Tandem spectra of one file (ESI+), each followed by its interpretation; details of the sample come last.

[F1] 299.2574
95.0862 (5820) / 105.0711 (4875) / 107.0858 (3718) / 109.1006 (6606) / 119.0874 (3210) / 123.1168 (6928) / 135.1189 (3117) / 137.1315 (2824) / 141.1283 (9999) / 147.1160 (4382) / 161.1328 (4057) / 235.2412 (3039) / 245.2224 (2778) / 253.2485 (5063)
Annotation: Precursor loses CH2O2 + H2O to 235.2412. Ion formula probably C18H35O3+. RT 10.4 min.

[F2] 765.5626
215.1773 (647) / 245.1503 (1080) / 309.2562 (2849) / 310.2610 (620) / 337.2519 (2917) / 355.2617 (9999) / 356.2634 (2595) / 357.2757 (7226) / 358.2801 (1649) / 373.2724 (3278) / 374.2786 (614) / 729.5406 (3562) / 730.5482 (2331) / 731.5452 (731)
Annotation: Precursor loses 2 H2O to 729.5406. Ion formula probably C48H77O7+. (p = 0.51). RT 11.3 min.
Possible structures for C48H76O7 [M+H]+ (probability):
  0.24 CC(CCC(=O)OC1CCC2(C)C(CCC3C2CC(O)C2(C)C(C(C)CCC(=O)O)CCC32)C1)C1CCC2C3CCC4CC(O)CCC4(C)C3CC(=O)C12C
  0.76 none of these

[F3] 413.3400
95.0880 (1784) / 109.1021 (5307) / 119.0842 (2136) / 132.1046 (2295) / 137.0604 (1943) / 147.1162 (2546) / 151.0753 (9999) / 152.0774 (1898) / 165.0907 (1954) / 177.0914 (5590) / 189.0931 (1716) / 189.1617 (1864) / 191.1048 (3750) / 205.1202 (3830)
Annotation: Ion formula probably C28H45O2+. RT 10.1 min.

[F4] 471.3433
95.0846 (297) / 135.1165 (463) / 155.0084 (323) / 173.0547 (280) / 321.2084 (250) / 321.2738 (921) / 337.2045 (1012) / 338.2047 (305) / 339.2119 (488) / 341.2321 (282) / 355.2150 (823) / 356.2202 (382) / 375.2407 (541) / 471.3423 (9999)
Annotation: Ion formula probably C28H48NaO4+. Another ion of the same compound would help confirm this. RT 10.0 min.

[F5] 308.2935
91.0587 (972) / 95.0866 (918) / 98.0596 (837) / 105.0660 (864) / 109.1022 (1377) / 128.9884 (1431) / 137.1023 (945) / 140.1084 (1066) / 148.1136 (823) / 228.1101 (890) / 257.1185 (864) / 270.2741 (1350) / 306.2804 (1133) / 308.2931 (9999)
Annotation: The ion is C20H38NO+. A better scan would help confirm this. RT 11.4 min.

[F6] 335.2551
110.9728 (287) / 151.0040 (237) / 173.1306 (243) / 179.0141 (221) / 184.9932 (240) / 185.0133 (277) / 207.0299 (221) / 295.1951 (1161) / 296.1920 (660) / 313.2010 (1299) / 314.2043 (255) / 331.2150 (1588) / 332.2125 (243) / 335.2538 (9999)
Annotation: The ion is C19H36NaO3+. Another ion of the same compound would help confirm this. RT 11.2 min.

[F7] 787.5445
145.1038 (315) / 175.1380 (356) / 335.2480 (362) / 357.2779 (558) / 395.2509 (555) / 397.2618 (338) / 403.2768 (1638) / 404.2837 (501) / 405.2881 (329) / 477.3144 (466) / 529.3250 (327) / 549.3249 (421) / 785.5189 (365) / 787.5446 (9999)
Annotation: Ion formula probably C48H76NaO7+. Another ion of the same compound would help confirm this. RT 11.3 min.

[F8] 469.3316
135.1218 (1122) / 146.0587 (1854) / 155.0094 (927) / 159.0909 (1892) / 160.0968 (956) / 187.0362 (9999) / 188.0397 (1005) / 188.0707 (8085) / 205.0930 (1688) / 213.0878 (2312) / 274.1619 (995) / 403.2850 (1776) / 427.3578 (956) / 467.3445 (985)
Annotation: Small ions: 160.0968 C7H14NO3+, 159.0909 C10H11N2+. No formula scored well. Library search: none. RT 11.2 min.

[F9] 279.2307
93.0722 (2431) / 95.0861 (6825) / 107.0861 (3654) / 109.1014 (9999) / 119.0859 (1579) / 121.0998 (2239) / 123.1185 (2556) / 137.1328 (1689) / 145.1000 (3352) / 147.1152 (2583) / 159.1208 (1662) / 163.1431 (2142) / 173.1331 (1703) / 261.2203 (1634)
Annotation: Precursor loses H2O to 261.2203. Ion formula probably C18H31O2+. A better scan would help confirm this. (p = 0.83). RT 10.4 min.

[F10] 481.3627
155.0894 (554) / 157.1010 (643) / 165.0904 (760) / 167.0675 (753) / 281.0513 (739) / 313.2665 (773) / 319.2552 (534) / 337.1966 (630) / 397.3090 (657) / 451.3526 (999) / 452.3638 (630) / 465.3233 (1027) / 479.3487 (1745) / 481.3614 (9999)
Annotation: Precursor loses CH2O to 451.3526. Small ions: 157.1010 C12H13+. No formula scored well. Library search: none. RT 11.0 min.

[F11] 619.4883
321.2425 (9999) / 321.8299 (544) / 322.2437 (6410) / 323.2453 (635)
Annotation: Ion formula probably C36H68NaO6+. (p = 0.82). RT 9.9 min.

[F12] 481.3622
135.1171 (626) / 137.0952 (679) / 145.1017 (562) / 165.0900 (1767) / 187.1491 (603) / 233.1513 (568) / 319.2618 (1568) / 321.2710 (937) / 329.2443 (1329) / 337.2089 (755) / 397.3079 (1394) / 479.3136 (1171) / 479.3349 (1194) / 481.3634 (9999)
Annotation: Small ions: 145.1017 C11H13+, 135.1171 C10H15+. Ranked ion formulas (unconfirmed): C27H49N2O5+ 0.32. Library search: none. RT 10.1 min.

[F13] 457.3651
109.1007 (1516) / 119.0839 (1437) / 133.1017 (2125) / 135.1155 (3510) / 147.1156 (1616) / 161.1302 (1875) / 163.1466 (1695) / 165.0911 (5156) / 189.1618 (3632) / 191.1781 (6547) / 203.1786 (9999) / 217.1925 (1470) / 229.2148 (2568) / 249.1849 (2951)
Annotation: Main product ions: 249.1849 C16H25O2+, 229.2148 C14H29O2+, 203.1786 C15H23+, 191.1781 C14H23+, 165.0911 C10H13O2+, 133.1017 C10H13+. [M+H]+ of C30H48O3; a weak lead is Oleanolic acid, CC1(C)CCC2(C(=O)O)CCC3(C)C(=CCC4C5(C)CCC(O)C(C)(C)C5CCC43C)C2C1 or something close to it. Likely class: Prenol lipids. (p = 0.67). RT 10.2 min.
Possible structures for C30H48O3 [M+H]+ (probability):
  0.20 Oleanolic acid, CC1(C)CCC2(C(=O)O)CCC3(C)C(=CCC4C5(C)CCC(O)C(C)(C)C5CCC43C)C2C1
  0.12 Ursolic acid, CC1CCC2(C(=O)O)CCC3(C)C(=CCC4C5(C)CCC(O)C(C)(C)C5CCC43C)C2C1C
  0.07 Katonic acid, CC1(C(=O)O)CCC2(C)CCC3(C)C(=CCC4C5(C)CCC(O)C(C)(C)C5CCC43C)C2C1
  0.05 Ursolic acid (Malol), CC1CC(C(=O)O)C2CCC3(C)C(=CCC4C5(C)CCC(O)C(C)(C)C5CCC43C)C2C1C
  0.05 Oleanolic Acid (Caryophyllin), CC1(C)CC(C(=O)O)C2CCC3(C)C(=CCC4C5(C)CCC(O)C(C)(C)C5CCC43C)C2C1
  0.51 none of these

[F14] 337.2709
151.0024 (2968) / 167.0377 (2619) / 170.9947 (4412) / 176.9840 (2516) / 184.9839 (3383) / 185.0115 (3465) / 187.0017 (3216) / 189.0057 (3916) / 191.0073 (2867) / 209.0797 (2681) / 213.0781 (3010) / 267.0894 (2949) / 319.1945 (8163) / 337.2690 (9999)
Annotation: The ion is C19H38NaO3+. Another ion of the same compound would help confirm this. Some main peaks are unassigned, so the spectrum may be mixed. RT 10.9 min.

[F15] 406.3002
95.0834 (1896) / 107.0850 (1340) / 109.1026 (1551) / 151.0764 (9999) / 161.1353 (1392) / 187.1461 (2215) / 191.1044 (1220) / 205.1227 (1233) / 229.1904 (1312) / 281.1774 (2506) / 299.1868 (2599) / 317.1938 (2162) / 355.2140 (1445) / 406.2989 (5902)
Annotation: Small ions: 107.0850 C8H11+. No formula scored well. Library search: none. RT 10.7 min.

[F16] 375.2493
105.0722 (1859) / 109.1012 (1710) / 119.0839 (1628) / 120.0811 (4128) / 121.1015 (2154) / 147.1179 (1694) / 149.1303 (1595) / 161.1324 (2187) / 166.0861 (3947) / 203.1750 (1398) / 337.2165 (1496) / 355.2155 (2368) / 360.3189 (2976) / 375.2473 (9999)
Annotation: Small ions: 161.1324 C12H17+, 121.1015 C9H13+, 120.0811 C8H10N+, 109.1012 C8H13+. No formula scored well. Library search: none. RT 10.4 min.

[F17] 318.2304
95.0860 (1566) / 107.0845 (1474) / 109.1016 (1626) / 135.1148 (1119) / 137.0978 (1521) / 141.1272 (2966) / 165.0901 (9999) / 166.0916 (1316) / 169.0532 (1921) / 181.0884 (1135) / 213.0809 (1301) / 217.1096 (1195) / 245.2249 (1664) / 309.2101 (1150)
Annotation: Small ions: 109.1016 C8H13+, 107.0845 C8H11+, 95.0860 C7H11+. No formula scored well. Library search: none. RT 9.9 min.

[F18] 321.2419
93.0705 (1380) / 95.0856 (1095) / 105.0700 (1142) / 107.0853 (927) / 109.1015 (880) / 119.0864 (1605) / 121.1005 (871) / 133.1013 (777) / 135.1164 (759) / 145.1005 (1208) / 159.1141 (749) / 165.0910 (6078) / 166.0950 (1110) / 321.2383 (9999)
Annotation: Small ions: 145.1005 C11H13+, 133.1013 C10H13+, 121.1005 C9H13+, 109.1015 C8H13+, 107.0853 C8H11+, 105.0700 C8H9+, 95.0856 C7H11+, 93.0705 C7H9+. Ranked ion formulas (unconfirmed): C20H33O3+ 0.63. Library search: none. RT 10.0 min.

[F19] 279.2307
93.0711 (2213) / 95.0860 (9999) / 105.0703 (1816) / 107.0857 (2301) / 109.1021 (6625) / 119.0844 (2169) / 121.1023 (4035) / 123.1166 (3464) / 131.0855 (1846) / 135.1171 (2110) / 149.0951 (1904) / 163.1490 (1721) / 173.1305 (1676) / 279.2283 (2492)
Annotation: Tentatively the lipid FA 18:3 (C18H30O2, [M+H]+). RT 10.3 min.

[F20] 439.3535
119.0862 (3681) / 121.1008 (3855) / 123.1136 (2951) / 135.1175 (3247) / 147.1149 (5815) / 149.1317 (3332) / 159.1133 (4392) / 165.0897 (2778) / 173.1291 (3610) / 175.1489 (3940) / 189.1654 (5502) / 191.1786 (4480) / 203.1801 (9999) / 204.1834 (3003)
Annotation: Ion formula probably C30H47O2+. RT 10.8 min.

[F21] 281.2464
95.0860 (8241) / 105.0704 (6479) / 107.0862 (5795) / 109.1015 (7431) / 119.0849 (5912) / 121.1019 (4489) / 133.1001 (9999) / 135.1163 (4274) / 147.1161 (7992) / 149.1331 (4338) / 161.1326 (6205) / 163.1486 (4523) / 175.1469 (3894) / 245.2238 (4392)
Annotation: The ion is C18H33O2+. A better scan would help confirm this. (p = 0.98). RT 10.9 min.

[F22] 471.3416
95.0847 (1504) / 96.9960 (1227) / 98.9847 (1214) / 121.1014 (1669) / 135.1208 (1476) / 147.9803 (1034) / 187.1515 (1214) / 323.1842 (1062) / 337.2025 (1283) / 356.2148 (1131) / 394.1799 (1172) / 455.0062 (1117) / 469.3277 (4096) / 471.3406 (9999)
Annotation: Small ions: 121.1014 C9H13+, 95.0847 C7H11+. No formula scored well. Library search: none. RT 10.6 min.

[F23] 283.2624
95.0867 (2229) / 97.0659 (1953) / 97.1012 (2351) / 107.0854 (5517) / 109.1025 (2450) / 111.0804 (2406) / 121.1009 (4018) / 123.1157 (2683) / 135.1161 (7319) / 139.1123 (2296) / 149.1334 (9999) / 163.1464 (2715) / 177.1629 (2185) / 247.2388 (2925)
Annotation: The ion is C18H35O2+. A better scan would help confirm this. RT 10.6 min.

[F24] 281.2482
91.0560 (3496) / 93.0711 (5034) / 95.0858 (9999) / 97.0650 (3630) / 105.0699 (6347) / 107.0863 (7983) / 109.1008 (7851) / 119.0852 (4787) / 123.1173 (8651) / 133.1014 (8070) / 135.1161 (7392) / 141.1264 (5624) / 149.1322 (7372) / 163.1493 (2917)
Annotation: Ion formula probably C18H33O2+. (p = 0.76). RT 9.9 min.

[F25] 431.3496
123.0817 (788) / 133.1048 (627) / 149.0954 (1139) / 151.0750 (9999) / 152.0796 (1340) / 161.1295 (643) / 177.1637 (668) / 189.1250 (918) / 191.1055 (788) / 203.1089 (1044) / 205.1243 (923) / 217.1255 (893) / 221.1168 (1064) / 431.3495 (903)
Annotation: Fragment formulas: 221.1168 C13H17O3+, 191.1055 C12H15O2+, 151.0750 C9H11O2+, 149.0954 C10H13O+. Ion formula probably C28H47O3+. (p = 0.85). RT 10.8 min.

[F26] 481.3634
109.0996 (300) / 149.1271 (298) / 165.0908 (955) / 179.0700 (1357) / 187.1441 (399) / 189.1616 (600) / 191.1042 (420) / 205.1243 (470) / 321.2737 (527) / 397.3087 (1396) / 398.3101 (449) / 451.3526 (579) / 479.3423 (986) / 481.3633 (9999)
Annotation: Precursor loses CH2O to 451.3526. No formula scored well. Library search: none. RT 10.3 min.

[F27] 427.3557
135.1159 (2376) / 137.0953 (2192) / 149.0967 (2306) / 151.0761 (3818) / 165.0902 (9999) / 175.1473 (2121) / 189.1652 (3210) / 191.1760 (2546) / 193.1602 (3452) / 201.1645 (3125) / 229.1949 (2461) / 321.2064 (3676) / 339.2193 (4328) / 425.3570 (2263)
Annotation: Fragment formulas: 229.1949 C17H25+, 201.1645 C15H21+, 165.0902 C10H13O2+, 151.0761 C9H11O2+. Ion formula probably C29H47O2+. RT 10.8 min.

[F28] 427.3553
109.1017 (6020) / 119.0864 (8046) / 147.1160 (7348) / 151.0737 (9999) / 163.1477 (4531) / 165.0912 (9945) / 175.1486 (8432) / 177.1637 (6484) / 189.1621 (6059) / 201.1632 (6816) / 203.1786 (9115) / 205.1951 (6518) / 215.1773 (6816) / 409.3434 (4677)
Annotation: Fragment formulas: 203.1786 C15H23+, 165.0912 C10H13O2+. The ion is C29H47O2+. (p = 0.95). RT 10.7 min.

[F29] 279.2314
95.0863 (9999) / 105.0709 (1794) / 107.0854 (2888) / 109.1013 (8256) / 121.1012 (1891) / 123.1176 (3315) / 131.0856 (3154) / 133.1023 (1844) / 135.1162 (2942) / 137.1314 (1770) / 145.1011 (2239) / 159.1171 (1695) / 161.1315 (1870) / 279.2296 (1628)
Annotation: Main product ions: 109.1013 C8H13+, 95.0863 C7H11+. Tentatively the lipid FA 18:3 (C18H30O2, [M+H]+). (p = 0.53). RT 10.3 min.

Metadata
Organism: Homo sapiens
Acquired on: maXis
Study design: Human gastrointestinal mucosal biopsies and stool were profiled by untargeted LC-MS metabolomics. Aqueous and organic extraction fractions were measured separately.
Method: aqueous extract, maXis
Material: gastrointestinal mucosal biopsy or stool
Project: Human dataset
